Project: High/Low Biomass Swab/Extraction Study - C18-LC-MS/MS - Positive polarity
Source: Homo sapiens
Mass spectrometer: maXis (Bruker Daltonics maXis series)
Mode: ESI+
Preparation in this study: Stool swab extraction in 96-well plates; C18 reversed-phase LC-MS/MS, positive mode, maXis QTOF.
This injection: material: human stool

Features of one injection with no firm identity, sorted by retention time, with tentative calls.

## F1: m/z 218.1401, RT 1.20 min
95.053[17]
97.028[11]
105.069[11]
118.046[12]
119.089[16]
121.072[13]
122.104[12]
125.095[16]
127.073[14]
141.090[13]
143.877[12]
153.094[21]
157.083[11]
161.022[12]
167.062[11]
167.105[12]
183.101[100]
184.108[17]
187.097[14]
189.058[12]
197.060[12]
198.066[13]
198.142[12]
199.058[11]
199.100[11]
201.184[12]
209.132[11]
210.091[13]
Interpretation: Tentative composition C10H20NO4+.

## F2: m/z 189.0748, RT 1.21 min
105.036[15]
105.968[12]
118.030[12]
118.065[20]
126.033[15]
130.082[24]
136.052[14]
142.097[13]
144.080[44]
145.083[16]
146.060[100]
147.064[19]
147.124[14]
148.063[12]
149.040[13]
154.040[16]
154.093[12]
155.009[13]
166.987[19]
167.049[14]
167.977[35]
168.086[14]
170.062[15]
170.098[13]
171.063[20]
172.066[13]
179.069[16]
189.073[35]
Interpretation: Tentative composition C11H10NO2+. The selected precursor is its M+1 isotope peak.

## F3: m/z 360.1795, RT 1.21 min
105.032[50] "C7H5O+"
118.087[23] "C5H12NO2+"
141.093[25]
153.074[23]
158.995[23]
163.075[100] "C10H11O2+ loss of C10H15NO3"
164.081[40]
169.085[22] "C9H13O3+ loss of C11H13NO2"
180.094[23]
181.086[25] "C10H13O3+ loss of C10H13NO2"
183.101[59] "C10H15O3+ loss of C10H11NO2"
184.100[27]
188.069[31] "C11H10NO2+ loss of C9H16O3"
199.060[30] "C9H11O5+ loss of C11H15N"
199.098[24] "C10H15O4+ loss of C10H11NO"
205.096[32]
207.053[34]
215.058[37]
225.039[23]
236.072[24]
243.141[23]
245.070[39]
265.093[23]
271.132[22] "C17H19O3+ loss of C3H7NO2"
280.139[28]
282.143[23]
284.131[23]
295.082[31]
Interpretation: Tentative composition C20H26NO5+. A better scan would help confirm this.
Candidates for C20H22O5 [M+NH4]+, with the chance of each: Di(propylene glycol) dibenzoate, CC(COCC(C)OC(=O)c1ccccc1)OC(=O)c1ccccc1: 0.10 | 2-(2-benzoyloxypropoxy)propyl benzoate, CC(COC(=O)c1ccccc1)OCC(C)OC(=O)c1ccccc1: 0.03 | other: 0.87

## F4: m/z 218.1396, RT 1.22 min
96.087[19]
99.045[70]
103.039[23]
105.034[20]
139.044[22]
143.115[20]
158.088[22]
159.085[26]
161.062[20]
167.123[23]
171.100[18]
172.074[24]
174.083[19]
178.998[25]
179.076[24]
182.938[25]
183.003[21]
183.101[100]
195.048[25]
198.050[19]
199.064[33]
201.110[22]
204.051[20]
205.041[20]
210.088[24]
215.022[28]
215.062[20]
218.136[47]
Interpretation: Tentative composition C10H20NO4+. Some main peaks are unassigned, so the spectrum may be mixed.

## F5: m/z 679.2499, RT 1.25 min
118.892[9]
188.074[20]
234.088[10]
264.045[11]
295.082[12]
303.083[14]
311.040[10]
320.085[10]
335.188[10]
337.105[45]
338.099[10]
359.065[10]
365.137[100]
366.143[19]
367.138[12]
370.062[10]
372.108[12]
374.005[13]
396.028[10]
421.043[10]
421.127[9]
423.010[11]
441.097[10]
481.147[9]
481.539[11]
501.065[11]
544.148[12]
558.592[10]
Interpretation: No confident formula. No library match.

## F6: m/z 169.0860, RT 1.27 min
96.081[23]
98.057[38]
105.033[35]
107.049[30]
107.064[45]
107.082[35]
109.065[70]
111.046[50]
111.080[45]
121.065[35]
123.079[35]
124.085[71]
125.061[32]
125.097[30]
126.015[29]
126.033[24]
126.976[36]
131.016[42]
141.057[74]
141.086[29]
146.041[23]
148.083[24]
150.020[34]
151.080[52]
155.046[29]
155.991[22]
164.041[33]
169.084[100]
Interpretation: Tentative composition C9H13O3+. Some main peaks are unassigned, so the spectrum may be mixed.

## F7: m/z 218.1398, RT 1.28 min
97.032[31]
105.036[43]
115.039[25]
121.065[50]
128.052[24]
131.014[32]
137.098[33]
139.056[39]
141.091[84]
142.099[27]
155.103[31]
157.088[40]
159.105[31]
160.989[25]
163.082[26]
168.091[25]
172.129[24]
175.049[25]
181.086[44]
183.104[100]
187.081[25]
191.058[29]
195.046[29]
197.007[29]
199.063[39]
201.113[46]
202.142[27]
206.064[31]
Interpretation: Tentative composition C10H20NO4+. Some main peaks are unassigned, so the spectrum may be mixed.

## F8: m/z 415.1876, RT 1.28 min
143.108[18] "C8H15O2+"
146.060[19] "C9H8NO+"
162.073[18]
188.071[100] "C11H10NO2+"
188.987[18]
189.073[30]
205.098[67] "C11H13N2O2+"
206.099[17]
223.090[17]
225.116[28]
233.084[27]
237.093[19] "C16H13O2+ loss of C6H14N2O4"
237.115[17]
245.075[19]
249.058[17]
251.010[17]
254.109[25]
255.121[37] "C13H19O5+ loss of C9H8N2O"
259.042[17]
266.127[17]
267.055[18]
275.061[29]
335.654[20]
337.160[17]
341.099[17] "C19H17O6+ loss of C3H10N2"
349.062[17]
351.071[18]
399.065[17]
Interpretation: Tentative composition C22H27N2O6+. A better scan would help confirm this.

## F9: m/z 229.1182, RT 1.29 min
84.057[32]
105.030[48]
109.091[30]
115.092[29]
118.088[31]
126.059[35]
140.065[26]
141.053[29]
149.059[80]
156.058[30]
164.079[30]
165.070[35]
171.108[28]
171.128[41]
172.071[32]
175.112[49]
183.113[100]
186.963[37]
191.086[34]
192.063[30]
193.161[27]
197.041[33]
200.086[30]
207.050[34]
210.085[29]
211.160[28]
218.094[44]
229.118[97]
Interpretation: Tentative composition C10H17N2O4+. A better scan would help confirm this. Some main peaks are unassigned, so the spectrum may be mixed.

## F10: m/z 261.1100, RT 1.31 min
101.063[9]
105.032[11]
109.064[14] "C7H9O+ loss of C6H9NaO3"
125.097[17] "C8H13O+ loss of C5H5NaO3"
132.100[17]
133.107[8]
142.049[8]
143.107[33] "C8H15O2+ loss of C5H3NaO2"
144.110[10]
170.074[9]
171.084[33]
172.087[15]
180.091[90]
183.098[9]
184.996[8]
186.065[10]
199.066[19]
200.062[12]
203.056[8]
216.092[13]
221.066[13]
235.090[11]
242.075[9]
242.162[8]
243.029[13]
244.075[9]
245.072[18]
261.112[100] "C13H18NaO4+ (precursor)"
Interpretation: Ion C13H18NaO4+, likely [M+Na]+ of C13H18O4; structure open. This ion alone may not settle the call.

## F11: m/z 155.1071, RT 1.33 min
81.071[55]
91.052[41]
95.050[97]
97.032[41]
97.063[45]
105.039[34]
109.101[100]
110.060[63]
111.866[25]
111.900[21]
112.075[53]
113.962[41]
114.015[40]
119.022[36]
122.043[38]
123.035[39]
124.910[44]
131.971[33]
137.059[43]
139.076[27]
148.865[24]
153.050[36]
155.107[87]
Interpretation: Tentative composition C9H15O2+. Some main peaks are unassigned, so the spectrum may be mixed.

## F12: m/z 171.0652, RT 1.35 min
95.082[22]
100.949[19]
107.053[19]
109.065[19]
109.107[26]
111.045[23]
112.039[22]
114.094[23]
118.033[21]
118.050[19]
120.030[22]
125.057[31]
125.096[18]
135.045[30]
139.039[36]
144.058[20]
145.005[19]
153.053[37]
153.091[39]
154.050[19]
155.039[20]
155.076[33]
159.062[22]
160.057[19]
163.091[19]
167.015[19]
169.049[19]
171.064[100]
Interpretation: The ion is C8H11O4+. Some main peaks are unassigned, so the spectrum may be mixed.

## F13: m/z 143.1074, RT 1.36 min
80.057[2]
83.089[3]
84.959[3]
85.033[2]
85.064[9] "C5H9O+ loss of C3H6O"
91.051[2]
93.023[2]
97.102[18] "C7H13+ loss of CH2O2"
100.861[2]
102.979[2]
105.012[2]
107.086[14] "C8H11+ loss of 2 H2O"
108.087[3]
113.958[2]
118.046[2]
120.991[2]
121.035[2]
123.084[2]
124.955[2]
125.064[3]
125.096[50] "C8H13O+ loss of H2O"
125.984[3]
126.099[6]
130.048[2]
131.003[2]
141.022[2]
141.058[2]
143.108[100] "C8H15O2+ (precursor)"
Interpretation: Ion C8H15O2+, likely [M+H]+ of C8H14O2; structure open. A better scan would help confirm this.
Candidates for C8H14O2 [M+H]+, with the chance of each: gamma-Octanolactone, CCCCC1CCC(=O)O1: 0.09 | 3,6-Octanedione, CCC(=O)CCC(=O)CC: 0.04 | 6-methylheptane-2,5-dione, CC(=O)CCC(=O)C(C)C: 0.03 | 3-methylheptane-2,6-dione, CC(=O)CCC(C)C(C)=O: 0.03 | 2,5-Octanedione, CCCC(=O)CCC(C)=O: 0.03 | other: 0.78

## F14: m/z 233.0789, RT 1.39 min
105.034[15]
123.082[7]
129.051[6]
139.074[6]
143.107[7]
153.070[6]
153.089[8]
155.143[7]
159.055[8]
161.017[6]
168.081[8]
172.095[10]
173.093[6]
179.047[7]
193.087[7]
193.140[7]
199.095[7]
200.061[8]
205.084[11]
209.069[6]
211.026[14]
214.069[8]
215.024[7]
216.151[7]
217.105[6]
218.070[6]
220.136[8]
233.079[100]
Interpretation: The ion is C11H14NaO4+. This ion alone may not settle the call.

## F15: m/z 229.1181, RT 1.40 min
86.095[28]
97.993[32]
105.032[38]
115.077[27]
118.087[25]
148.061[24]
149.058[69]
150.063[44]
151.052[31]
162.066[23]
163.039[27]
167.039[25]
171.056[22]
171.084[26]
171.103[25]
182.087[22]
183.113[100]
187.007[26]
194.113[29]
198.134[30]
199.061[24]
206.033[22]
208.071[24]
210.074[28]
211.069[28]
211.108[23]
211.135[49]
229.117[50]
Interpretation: Tentative composition C10H17N2O4+. A better scan would help confirm this. Some main peaks are unassigned, so the spectrum may be mixed.

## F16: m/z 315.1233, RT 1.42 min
105.032[15] "C7H5O+"
106.036[7]
106.052[5]
120.037[4]
139.081[4]
149.060[100] "C9H9O2+ loss of C9H10O3"
150.062[18]
157.083[8]
158.086[5]
180.091[9]
183.100[6] "C10H15O3+ loss of C8H4O2"
184.105[5]
190.057[5]
201.092[6] "C13H13O2+ loss of C5H6O3"
205.104[4]
217.074[5]
222.084[5]
225.117[5]
233.079[4] "C13H13O4+ loss of C5H6O"
234.063[4]
236.130[5]
237.119[7]
257.065[4]
260.149[4]
261.021[4]
295.007[4]
299.085[4]
313.135[5]
Interpretation: Tentatively Diethylene glycol dibenzoate, O=C(OCCOCCOC(=O)c1ccccc1)c1ccccc1 or a related isomer (C18H18O5, [M+H]+).
Candidates for C18H18O5 [M+H]+, with the chance of each: Diethylene glycol dibenzoate, O=C(OCCOCCOC(=O)c1ccccc1)c1ccccc1: 0.43 | other: 0.57

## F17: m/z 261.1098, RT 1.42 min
85.068[6]
86.100[6]
99.048[7]
125.098[10]
132.101[7]
143.106[23] "C8H15O2+ loss of C5H3NaO2"
143.141[6]
145.060[6]
159.070[8]
162.081[8]
165.076[6]
171.085[33]
172.092[7]
179.083[6]
180.091[100]
181.054[9]
181.085[7]
198.027[7]
198.117[8]
199.065[16]
200.069[6]
203.033[6] "C9H8NaO4+ loss of C4H10"
204.071[6]
205.078[6]
217.077[6]
234.115[7]
243.060[10]
244.117[14]
Interpretation: Ion C13H18NaO4+, likely [M+Na]+ of C13H18O4; structure open. This ion alone may not settle the call.

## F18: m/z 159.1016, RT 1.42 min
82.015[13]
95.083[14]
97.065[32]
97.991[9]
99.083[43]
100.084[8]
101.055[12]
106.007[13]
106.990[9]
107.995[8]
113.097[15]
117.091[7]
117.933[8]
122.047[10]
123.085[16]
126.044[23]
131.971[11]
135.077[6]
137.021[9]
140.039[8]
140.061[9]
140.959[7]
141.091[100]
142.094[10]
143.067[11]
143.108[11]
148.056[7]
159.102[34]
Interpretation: Ion C8H15O3+, likely [M+H]+ of C8H14O3; structure open.

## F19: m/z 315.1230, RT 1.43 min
105.034[7] "C7H5O+"
116.073[3]
142.839[3]
149.001[3]
149.060[100] "C9H9O2+ loss of C9H10O3"
149.111[4]
150.064[15]
153.077[3]
157.084[10]
172.097[4]
179.088[7]
183.095[6]
194.085[3]
201.100[3]
205.092[3]
207.107[3]
222.075[4]
223.119[3]
228.112[5]
236.098[4]
249.108[3]
252.095[3]
273.057[3]
285.111[3]
291.123[3]
313.134[3]
Interpretation: Tentatively Diethylene glycol dibenzoate, O=C(OCCOCCOC(=O)c1ccccc1)c1ccccc1 or a related isomer (C18H18O5, [M+H]+). A better scan would help confirm this.
Candidates for C18H18O5 [M+H]+, with the chance of each: Diethylene glycol dibenzoate, O=C(OCCOCCOC(=O)c1ccccc1)c1ccccc1: 0.35 | other: 0.65
